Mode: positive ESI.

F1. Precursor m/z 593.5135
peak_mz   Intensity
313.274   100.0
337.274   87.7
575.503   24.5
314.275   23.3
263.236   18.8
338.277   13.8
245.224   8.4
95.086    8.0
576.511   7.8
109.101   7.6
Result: Best ion formula, uncertain: C37H69O5+. Retention time: 10.6 min.
Peak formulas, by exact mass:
- m/z 575.503 C37H67O4+ loss of H2O
- m/z 337.274 C21H37O3+
- m/z 313.274 C19H37O3+
- m/z 263.236 C18H31O+
- m/z 109.101 C8H13+
- m/z 95.086 C7H11+

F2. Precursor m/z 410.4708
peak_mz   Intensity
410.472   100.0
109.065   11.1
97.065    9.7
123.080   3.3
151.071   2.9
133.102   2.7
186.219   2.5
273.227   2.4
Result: Best ion formula, uncertain: C28H60N+. This scan alone may not settle the call. Retention time: 10.8 min.

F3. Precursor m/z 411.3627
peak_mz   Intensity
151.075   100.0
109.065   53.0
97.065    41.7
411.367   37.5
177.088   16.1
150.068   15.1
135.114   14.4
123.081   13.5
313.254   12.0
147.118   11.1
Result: Composition C29H47O+; not identified further. This scan alone may not settle the call. Retention time: 10.8 min.

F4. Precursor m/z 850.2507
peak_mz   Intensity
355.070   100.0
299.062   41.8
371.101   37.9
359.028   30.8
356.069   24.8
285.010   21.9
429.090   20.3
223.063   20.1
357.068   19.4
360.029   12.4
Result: Reads as siloxane background ion. Estimated probability 0.95. Retention time: 11.0 min.

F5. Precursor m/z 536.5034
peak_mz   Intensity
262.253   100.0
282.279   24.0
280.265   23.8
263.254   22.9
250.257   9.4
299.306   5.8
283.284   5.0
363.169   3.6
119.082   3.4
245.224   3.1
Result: C34H66NO3+; most likely C34H65NO3 as [M+H]+. No structure assigned. This scan alone may not settle the call. Estimated probability 0.81. Retention time: 11.0 min.
Peak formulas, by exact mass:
- m/z 282.279 C18H36NO+
- m/z 262.253 C18H32N+

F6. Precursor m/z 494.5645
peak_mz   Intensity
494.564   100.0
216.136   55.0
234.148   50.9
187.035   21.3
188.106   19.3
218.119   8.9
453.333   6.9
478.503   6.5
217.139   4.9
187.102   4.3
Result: Best ion formula, uncertain: C34H72N+. This scan alone may not settle the call. Much of the strong signal is not assigned to this ion. Retention time: 10.7 min.

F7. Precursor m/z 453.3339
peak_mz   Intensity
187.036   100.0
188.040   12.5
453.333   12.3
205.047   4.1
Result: Best ion formula, uncertain: C28H46NaO3+. Estimated probability 0.58. Retention time: 10.6 min.
Candidates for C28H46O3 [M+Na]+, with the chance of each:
- Cc1c(O)cc2c(c1C=O)OC(C)(CCCC(C)CCCC(C)CCCC(C)C)CC2 11%
- Cc1cc(O)c(C=O)c2c1OC(C)(CCCC(C)CCCC(C)CCCC(C)C)CC2 10%
- CC(=O)c1c(O)ccc2c1OC(C)(CCCC(C)CCCC(C)CCCC(C)C)CC2 6%
- CC(=O)c1cc2c(cc1O)OC(C)(CCCC(C)CCCC(C)CCCC(C)C)CC2 4%
- something else 69%
Peak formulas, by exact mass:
- m/z 453.333 C28H46NaO3+ precursor
- m/z 187.036 C9H8NaO3+

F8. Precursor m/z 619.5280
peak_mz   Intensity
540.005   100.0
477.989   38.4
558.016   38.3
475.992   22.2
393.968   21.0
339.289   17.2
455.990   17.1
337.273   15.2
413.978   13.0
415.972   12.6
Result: Best ion formula, uncertain: C39H71O5+. Much of the strong signal is not assigned to this ion. Retention time: 10.6 min.

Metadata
Source given for the study: food metagenome
Acquired on: maXis
Run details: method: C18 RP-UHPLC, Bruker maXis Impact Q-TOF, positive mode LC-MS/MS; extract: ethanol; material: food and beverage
Dataset: Global Foodomics dataset 3500
Keywords: food
